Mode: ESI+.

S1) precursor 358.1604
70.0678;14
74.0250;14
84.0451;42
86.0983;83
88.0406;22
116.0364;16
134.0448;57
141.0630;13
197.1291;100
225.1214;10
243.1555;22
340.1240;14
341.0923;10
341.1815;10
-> Ion C15H24N3O7+, likely [M+H]+ of C15H23N3O7; structure open. A better scan would help confirm this. Confidence 0.73. RT 242 s.
Annotated peaks: 84.0451 C4H6NO+; 116.0364 C7H4N2+•; 134.0448 C4H8NO4+; 197.1291 C10H17N2O2+

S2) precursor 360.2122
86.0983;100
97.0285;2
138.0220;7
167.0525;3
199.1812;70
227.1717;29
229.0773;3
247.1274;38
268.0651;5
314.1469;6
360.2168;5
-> Tentative composition C16H30N3O6+. The call may need more than this one scan. RT 243 s.

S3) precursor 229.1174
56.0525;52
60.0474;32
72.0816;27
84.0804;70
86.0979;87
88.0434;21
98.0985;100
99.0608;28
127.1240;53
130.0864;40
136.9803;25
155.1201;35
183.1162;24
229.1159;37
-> Ion formula C10H17N2O4+; adduct and structure open. A better scan would help confirm this. Some main peaks are unassigned, so the spectrum may be mixed. RT 244 s.

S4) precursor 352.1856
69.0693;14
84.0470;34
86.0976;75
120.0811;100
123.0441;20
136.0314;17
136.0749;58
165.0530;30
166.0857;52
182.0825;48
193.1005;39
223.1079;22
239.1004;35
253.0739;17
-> Tentative composition C17H26N3O5+. Confidence 0.62. RT 244 s.
Annotated peaks: 69.0693 C5H9+; 86.0976 C5H12N+; 120.0811 C8H10N+; 123.0441 C7H7O2+; 136.0749 C8H10NO+; 165.0530 C7H7N3O2+•; 166.0857 C9H12NO2+; 182.0825 C9H12NO3+; 193.1005 C15H13+; 223.1079 C11H15N2O3+
Possible structures for C17H25N3O5 [M+H]+ (probability): 17% Leu-Gly-Tyr, CC(C)CC(N)C(=O)NCC(=O)NC(Cc1ccc(O)cc1)C(=O)O; 13% Ile-Gly-Tyr, CCC(C)C(N)C(=O)NCC(=O)NC(Cc1ccc(O)cc1)C(=O)O; 9% Gly-Leu-Tyr, CC(C)CC(NC(=O)CN)C(=O)NC(Cc1ccc(O)cc1)C(=O)O; 3% Gly-Ile-Tyr, CCC(C)C(NC(=O)CN)C(=O)NC(Cc1ccc(O)cc1)C(=O)O; 58% none of these

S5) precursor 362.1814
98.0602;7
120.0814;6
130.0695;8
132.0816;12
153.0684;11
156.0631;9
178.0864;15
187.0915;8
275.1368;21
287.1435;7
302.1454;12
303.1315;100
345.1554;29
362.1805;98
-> Tentative composition C17H24N5O4+. Another ion of the same compound would help confirm this. Confidence 0.54. RT 244 s.
Annotated peaks: 98.0602 C5H8NO+; 120.0814 C8H10N+; 132.0816 C9H10N+; 178.0864 C10H12NO2+; 275.1368 C13H17N5O2+•; 303.1315 C14H17N5O3+•; 345.1554 C17H21N4O4+; 362.1805 C17H24N5O4+ precursor

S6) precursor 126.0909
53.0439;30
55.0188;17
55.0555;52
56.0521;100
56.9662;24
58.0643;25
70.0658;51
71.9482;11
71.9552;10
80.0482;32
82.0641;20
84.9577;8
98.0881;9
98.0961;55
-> Ion formula C7H12NO+; adduct and structure open. Possibly formed in the source. RT 245 s.

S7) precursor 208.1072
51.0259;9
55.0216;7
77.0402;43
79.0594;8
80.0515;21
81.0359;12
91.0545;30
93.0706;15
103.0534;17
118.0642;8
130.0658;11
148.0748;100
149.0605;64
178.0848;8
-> Tentative composition C10H14N3O2+. The call may need more than this one scan. RT 246 s.

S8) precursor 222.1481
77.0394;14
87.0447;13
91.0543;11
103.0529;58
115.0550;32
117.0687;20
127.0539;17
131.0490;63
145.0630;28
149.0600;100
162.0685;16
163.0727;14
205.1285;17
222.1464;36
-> Tentative composition C13H20NO2+. The call may need more than this one scan. Confidence 0.64. RT 246 s.
Annotated peaks: 77.0394 C6H5+; 87.0447 C4H7O2+; 91.0543 C7H7+; 115.0550 C9H7+; 127.0539 C10H7+; 149.0600 C9H9O2+; 162.0685 C10H10O2+•

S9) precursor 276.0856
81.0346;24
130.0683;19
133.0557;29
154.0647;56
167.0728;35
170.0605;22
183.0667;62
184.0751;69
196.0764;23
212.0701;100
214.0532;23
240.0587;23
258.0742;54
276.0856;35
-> Precursor loses CH2O2 + H2O to 212.0701. Tentative formulas, best first: C14H14NO5+, score 0.95. The first would be C14H13NO5 as [M+H]+. Assuming C14H14NO5+: peaks explained: 212.0701 C13H10NO2+, 196.0764 C13H10NO+, 184.0751 C12H10NO+, 183.0667 C9H11O4+, 170.0605 C11H8NO+, 154.0647 C11H8N+, 81.0346 C5H5O+. RT 246 s.

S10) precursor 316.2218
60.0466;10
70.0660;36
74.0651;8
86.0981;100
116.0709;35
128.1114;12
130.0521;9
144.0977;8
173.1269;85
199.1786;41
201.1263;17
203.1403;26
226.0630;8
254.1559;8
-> Tentative composition C15H30N3O4+. The call may need more than this one scan. RT 246 s.

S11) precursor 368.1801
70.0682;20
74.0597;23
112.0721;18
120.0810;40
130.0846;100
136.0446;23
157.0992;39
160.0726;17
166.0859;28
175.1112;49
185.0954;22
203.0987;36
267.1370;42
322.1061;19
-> Ion C17H26N3O6+, likely [M+H]+ of C17H25N3O6; structure open. Confidence 0.81. RT 247 s.
Annotated peaks: 74.0597 C3H8NO+; 120.0810 C8H10N+; 160.0726 C5H10N3O3+; 166.0859 C9H12NO2+; 175.1112 C12H15O+; 267.1370 C16H17N3O+•
Possible structures for C17H25N3O6 [M+H]+ (probability): 20% Thr-Thr-Phe, CC(O)C(N)C(=O)NC(C(=O)NC(Cc1ccccc1)C(=O)O)C(C)O; 4% CC(O)C(N)C(=O)NC(CCO)C(=O)NC(Cc1ccccc1)C(=O)O (in silico); 3% CC(CO)C(NC(=O)C(N)CO)C(=O)NC(Cc1ccccc1)C(=O)O (in silico); 73% none of these

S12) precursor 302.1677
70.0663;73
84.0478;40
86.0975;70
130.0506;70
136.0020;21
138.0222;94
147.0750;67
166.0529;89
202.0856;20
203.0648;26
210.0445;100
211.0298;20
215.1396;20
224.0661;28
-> Low-mass fragments fit 86.0975 C5H12N+, 70.0663 C4H8N+. Commonly read as 86.0975 (leucine or isoleucine immonium), 70.0663 (proline immonium), though other structures fit. RT 247 s.

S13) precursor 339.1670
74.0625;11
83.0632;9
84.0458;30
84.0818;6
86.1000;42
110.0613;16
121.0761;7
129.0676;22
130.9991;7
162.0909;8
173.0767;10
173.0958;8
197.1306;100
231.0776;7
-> Low-mass fragments fit 121.0761 C7H9N2+, 110.0613 C6H8NO+, 84.0818 C5H10N+. RT 248 s.

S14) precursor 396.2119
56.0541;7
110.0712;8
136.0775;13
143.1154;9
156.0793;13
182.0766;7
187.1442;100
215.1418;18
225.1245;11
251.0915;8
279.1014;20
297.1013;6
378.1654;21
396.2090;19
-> Ion C19H30N3O6+, likely [M+H]+ of C19H29N3O6; structure open. Confidence 0.81. RT 248 s.
Annotated peaks: 110.0712 C5H8N3+; 182.0766 C4H12N3O5+; 187.1442 C9H19N2O2+; 215.1418 C13H17N3+•; 225.1245 C11H17N2O3+; 251.0915 C13H15O5+; 396.2090 C19H30N3O6+ precursor
Possible structures for C19H29N3O6 [M+H]+ (probability): 20% Thr-Leu-Tyr, CC(C)CC(NC(=O)C(N)C(C)O)C(=O)NC(Cc1ccc(O)cc1)C(=O)O; 20% Thr-Ile-Tyr, CCC(C)C(NC(=O)C(N)C(C)O)C(=O)NC(Cc1ccc(O)cc1)C(=O)O; 60% none of these

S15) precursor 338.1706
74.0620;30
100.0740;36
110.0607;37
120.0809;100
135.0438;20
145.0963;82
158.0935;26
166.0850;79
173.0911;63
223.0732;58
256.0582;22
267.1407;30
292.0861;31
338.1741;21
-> [M+H]+ of C16H23N3O5; a weak lead is Ala-Thr-Phe, CC(N)C(=O)NC(C(=O)NC(Cc1ccccc1)C(=O)O)C(C)O or something close to it. Confidence 0.51. RT 249 s.
Annotated peaks: 110.0607 C6H8NO+; 120.0809 C8H10N+; 135.0438 C8H7O2+; 158.0935 C6H12N3O2+; 223.0732 C10H11N2O4+; 338.1741 C16H24N3O5+ precursor
Possible structures for C16H23N3O5 [M+H]+ (probability): 39% Ala-Thr-Phe, CC(N)C(=O)NC(C(=O)NC(Cc1ccccc1)C(=O)O)C(C)O; 22% Thr-Ala-Phe, CC(NC(=O)C(N)C(C)O)C(=O)NC(Cc1ccccc1)C(=O)O; 39% none of these

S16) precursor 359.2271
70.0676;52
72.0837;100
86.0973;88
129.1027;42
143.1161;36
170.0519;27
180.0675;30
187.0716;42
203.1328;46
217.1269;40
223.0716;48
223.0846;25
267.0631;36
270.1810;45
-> Tentative composition C16H31N4O5+. A better scan would help confirm this. Some main peaks are unassigned, so the spectrum may be mixed. RT 249 s.

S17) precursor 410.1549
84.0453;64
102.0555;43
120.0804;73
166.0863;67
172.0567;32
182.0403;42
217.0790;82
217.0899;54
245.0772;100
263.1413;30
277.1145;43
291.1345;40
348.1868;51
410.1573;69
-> Tentative composition C18H24N3O8+. Confidence 0.64. RT 249 s.
Annotated peaks: 84.0453 C4H6NO+; 102.0555 C4H8NO2+; 120.0804 C8H10N+; 166.0863 C9H12NO2+; 182.0403 C3H8N3O6+; 217.0899 C16H11N+•; 245.0772 C9H13N2O6+; 291.1345 C15H19N2O4+; 410.1573 C18H24N3O8+ precursor
Possible structures for C18H23N3O8 [M+H]+ (probability): 17% Glu-Asp-Phe, NC(CCC(=O)O)C(=O)NC(CC(=O)O)C(=O)NC(Cc1ccccc1)C(=O)O; 14% Asp-Glu-Phe, NC(CC(=O)O)C(=O)NC(CCC(=O)O)C(=O)NC(Cc1ccccc1)C(=O)O; 5% Phe-Glu-Asp, NC(Cc1ccccc1)C(=O)NC(CCC(=O)O)C(=O)NC(CC(=O)O)C(=O)O; 64% none of these

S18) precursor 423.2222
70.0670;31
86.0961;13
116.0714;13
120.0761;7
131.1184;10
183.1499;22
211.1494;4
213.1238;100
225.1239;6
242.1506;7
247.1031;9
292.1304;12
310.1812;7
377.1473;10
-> Low-mass fragments fit 116.0714 C5H10NO2+, 86.0961 C5H12N+. RT 249 s.

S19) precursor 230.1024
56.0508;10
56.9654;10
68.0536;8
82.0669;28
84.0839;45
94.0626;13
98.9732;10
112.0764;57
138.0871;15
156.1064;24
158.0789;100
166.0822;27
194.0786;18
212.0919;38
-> Ion formula C10H16NO5+; adduct and structure open. A better scan would help confirm this. RT 250 s.

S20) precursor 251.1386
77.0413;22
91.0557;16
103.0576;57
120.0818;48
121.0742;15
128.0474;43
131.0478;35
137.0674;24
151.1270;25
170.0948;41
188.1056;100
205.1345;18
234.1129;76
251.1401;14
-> Tentative composition C13H19N2O3+. The call may need more than this one scan. Confidence 0.73. RT 250 s.
Annotated peaks: 120.0818 C8H10N+; 205.1345 C12H17N2O+; 234.1129 C13H16NO3+; 251.1401 C13H19N2O3+ precursor
Possible structures for C13H18N2O3 [M+H]+ (probability): 46% 2-amino-6-(phenylformamido)hexanoic acid, NC(CCCCNC(=O)c1ccccc1)C(=O)O; 54% none of these

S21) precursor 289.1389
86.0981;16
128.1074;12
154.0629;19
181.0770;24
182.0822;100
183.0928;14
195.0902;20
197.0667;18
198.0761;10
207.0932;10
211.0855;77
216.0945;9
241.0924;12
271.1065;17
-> Precursor loses C3H9NO2 to 198.0761. Tentative formulas, best first: C12H21N2O6+, score 0.19. RT 250 s.

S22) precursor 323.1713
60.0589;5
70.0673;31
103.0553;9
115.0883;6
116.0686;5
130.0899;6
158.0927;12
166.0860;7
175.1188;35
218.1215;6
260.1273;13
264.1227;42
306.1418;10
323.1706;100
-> Ion C15H23N4O4+, likely [M+H]+ of C15H22N4O4; structure open. Confidence 0.87. RT 251 s.
Annotated peaks: 103.0553 C8H7+; 158.0927 C6H12N3O2+; 166.0860 C9H12NO2+; 175.1188 C6H15N4O2+; 264.1227 C14H18NO4+; 323.1706 C15H23N4O4+ precursor
Possible structures for C15H22N4O4 [M+H]+ (probability): 14% Monamidocin, NC(N)=NCCCC(O)C(=O)NC(Cc1ccccc1)C(=O)O; 8% N=C(N)NCCCC(NC(=O)CCc1ccc(O)cc1)C(=O)O (in silico); 78% none of these

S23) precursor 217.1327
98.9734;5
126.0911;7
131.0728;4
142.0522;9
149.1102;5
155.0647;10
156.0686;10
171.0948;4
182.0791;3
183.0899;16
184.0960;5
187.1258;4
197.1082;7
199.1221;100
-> Ion C13H17N2O+, likely [M+H]+ of C13H16N2O; structure open. Confidence 0.72. RT 252 s.
Annotated peaks: 126.0911 C7H12NO+; 199.1221 C13H15N2+

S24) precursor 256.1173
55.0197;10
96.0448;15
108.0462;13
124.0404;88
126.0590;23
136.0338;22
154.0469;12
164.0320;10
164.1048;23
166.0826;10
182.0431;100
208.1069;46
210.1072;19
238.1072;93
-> Ion C12H18NO5+, likely [M+H]+ of C12H17NO5; structure open. RT 252 s.

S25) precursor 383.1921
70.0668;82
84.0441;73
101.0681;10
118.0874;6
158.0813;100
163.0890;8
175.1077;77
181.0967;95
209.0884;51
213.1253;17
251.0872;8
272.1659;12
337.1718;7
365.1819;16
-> Ion C17H27N4O6+, likely [M+H]+ of C17H26N4O6; structure open. Confidence 0.75. RT 252 s.
Annotated peaks: 84.0441 C4H6NO+; 118.0874 C5H12NO2+; 158.0813 C7H12NO3+; 175.1077 C7H15N2O3+; 181.0967 C9H13N2O2+; 209.0884 C5H13N4O5+; 213.1253 C13H15N3+•; 365.1819 C17H25N4O5+

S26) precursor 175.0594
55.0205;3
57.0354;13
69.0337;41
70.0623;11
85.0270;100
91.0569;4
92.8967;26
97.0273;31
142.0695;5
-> Tentative composition C7H11O5+. The call may need more than this one scan. RT 253 s.

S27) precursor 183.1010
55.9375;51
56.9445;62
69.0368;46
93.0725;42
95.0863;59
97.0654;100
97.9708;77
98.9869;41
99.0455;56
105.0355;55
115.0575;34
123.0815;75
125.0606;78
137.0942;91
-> Precursor loses C2H4O2 to 123.0815. Low-mass fragments fit 125.0606 C7H9O2+, 123.0815 C8H11O+, 97.0654 C6H9O+, 95.0863 C7H11+. RT 253 s.

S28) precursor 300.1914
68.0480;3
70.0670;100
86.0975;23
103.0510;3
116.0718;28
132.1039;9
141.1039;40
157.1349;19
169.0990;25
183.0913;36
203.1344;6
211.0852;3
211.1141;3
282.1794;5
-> Ion formula C14H26N3O4+; adduct and structure open. A better scan would help confirm this. Some main peaks are unassigned, so the spectrum may be mixed. RT 253 s.

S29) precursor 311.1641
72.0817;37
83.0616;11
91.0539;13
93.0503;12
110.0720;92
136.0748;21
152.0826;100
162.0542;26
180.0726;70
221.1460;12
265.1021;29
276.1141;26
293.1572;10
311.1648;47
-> Low-mass fragments fit 91.0539 C7H7+, 83.0616 C4H7N2+, 72.0817 C4H10N+. RT 253 s.

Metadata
Source given for the study: vinegar
Acquired on: Agilent 5977B,  TripleTOF5600
Material: commercial vinegar
Data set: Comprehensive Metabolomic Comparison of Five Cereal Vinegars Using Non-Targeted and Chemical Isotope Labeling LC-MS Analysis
